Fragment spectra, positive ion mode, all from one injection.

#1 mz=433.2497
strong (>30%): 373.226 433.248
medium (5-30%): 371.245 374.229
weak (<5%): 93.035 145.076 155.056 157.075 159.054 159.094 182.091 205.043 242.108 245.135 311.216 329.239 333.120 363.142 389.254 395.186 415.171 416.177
Fragments: 373.226 C25H29N2O+, 145.076 C9H9N2+. Best ion formula, uncertain: C27H33N2O3+. Retention 257 s.

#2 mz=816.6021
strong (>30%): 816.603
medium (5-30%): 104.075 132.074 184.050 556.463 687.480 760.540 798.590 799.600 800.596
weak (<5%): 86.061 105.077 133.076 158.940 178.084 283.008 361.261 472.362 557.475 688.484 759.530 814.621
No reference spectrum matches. Formula: undetermined. Precursor loses H2O to 798.590, C4H8 to 760.540. Retention 546 s.

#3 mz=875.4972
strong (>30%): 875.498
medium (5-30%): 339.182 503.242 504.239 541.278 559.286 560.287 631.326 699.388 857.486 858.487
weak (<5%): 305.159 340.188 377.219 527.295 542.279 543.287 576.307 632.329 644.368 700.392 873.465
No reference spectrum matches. Formula: undetermined. Precursor loses H2O to 857.486. Retention 298 s.

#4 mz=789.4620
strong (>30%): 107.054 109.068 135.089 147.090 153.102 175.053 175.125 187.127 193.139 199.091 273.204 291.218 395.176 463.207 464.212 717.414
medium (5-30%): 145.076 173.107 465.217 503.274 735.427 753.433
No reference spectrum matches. Formula: undetermined. Precursor loses 3 H2O to 735.427. By mass alone: 173.107 C11H13N2+, 153.102 C8H13N2O+, 145.076 C9H9N2+. Retention 363 s.

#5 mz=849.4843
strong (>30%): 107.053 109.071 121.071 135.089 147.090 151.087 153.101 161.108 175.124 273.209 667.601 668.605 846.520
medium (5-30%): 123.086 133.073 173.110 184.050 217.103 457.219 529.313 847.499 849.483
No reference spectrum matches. Formula: undetermined. By mass alone: 161.108 C10H13N2+, 151.087 C8H11N2O+. Retention 394 s.

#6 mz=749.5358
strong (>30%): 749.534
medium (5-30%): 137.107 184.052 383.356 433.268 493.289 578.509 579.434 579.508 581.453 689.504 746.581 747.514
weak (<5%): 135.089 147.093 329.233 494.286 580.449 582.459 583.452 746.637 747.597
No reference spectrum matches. Formula: undetermined. By mass alone: 137.107 C8H13N2+. Retention 609 s.

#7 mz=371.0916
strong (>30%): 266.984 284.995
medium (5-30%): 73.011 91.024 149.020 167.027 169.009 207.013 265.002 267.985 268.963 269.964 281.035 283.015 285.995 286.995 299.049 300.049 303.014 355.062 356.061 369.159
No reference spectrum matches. Ranked ion formulas (unconfirmed): C15H19N2O7S+ 0.45. Retention 468 s.

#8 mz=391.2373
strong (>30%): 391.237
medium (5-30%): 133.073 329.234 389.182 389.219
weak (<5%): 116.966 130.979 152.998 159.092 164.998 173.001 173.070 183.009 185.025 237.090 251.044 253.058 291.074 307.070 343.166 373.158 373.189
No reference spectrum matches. Formula: undetermined. By mass alone: 159.092 C10H11N2+. Commonly read as 159.092 (tryptophan immonium), though other structures fit. Retention 209 s.

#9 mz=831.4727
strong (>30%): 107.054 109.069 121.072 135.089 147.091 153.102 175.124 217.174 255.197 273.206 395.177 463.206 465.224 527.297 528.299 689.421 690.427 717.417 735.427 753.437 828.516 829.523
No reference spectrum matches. Formula: undetermined. By mass alone: 147.091 C9H11N2+. Retention 394 s.

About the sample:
Organism or sample type: Sarcophyton glaucum
Instrument: maXis
Latitude and longitude as deposited: 7.18 N, 134.36 E
Method: C18 reverse phase, ESI positive, maXis
Extract: dichloromethane-methanol (1:1)
Material: soft coral tissue, dried
Genotype: clade F
Dataset: Sarcophyton coral samples from Palau
